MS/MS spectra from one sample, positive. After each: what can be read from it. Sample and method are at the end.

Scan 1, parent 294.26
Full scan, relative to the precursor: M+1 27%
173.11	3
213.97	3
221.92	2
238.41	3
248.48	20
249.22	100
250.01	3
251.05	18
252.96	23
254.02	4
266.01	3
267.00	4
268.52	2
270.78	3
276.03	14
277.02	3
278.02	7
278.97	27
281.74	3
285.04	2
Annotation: Tentative composition C15H36NO4+. This spectrum alone may not be enough to confirm it. Eluted at 14.6 min. Energy setting: 35.

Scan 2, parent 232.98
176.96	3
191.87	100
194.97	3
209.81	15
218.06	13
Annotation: Reads as inorganic or metal-containing ion. A better scan would help confirm this. Eluted at 9.8 min. Energy setting: 35.

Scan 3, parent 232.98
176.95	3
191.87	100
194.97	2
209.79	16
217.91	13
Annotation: Reads as inorganic or metal-containing ion. A better scan would help confirm this. Eluted at 8.2 min. Energy setting: 35.

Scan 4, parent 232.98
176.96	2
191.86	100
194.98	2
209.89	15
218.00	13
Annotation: Reads as inorganic or metal-containing ion. A better scan would help confirm this. Eluted at 11.0 min. Energy setting: 35.

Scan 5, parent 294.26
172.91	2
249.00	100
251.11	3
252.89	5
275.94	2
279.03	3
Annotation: Tentative composition C15H36NO4+. This spectrum alone may not be enough to confirm it. Eluted at 13.0 min. Energy setting: 35.

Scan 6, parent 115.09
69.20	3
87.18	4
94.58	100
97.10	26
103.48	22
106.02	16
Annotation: Tentative composition C5H11N2O+. This spectrum alone may not be enough to confirm it. The spectrum may be mixed. Eluted at 7.2 min. Energy setting: 35.

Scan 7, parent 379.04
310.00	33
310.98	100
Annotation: Reads as inorganic or metal-containing ion. A better scan would help confirm this. Eluted at 14.1 min. Energy setting: 35.

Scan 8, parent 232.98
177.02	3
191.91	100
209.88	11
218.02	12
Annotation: Reads as inorganic or metal-containing ion. A better scan would help confirm this. Eluted at 6.2 min. Energy setting: 35.

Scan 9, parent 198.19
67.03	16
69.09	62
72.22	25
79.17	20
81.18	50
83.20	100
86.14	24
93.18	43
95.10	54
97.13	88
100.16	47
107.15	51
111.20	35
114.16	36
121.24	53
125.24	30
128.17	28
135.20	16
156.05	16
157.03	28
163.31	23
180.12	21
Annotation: Tentative composition C12H24NO+. This spectrum alone may not be enough to confirm it. Eluted at 11.5 min. Energy setting: 35.

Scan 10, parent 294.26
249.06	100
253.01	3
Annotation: Tentative composition C15H36NO4+. This spectrum alone may not be enough to confirm it. Eluted at 7.4 min. Energy setting: 35.

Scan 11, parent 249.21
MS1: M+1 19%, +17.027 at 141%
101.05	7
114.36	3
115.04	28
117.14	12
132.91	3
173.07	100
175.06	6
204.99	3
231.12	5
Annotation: Tentative composition C13H29O4+. This spectrum alone may not be enough to confirm it. Eluted at 6.9 min. Energy setting: 35.

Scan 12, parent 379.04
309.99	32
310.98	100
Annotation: Reads as inorganic or metal-containing ion. A better scan would help confirm this. Eluted at 12.6 min. Energy setting: 35.

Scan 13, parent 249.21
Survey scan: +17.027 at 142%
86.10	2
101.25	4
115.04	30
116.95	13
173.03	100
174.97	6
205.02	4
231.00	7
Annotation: Tentative composition C13H29O4+. This spectrum alone may not be enough to confirm it. Eluted at 8.3 min. Energy setting: 35.

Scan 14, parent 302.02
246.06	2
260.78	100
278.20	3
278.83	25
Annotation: Reads as inorganic or metal-containing ion. A better scan would help confirm this. Eluted at 14.9 min. Energy setting: 35.

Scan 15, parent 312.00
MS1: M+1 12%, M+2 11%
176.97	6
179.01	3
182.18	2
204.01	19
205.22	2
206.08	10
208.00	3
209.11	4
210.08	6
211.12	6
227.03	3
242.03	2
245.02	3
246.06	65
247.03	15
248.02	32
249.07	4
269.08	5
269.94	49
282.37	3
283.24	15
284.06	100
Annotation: Reads as inorganic or metal-containing ion. A better scan would help confirm this. Eluted at 4.7 min. Energy setting: 35.

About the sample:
Acquired on: LTQ-FT (Thermo Fisher Scientific)
Run details: blank or medium control
Dataset: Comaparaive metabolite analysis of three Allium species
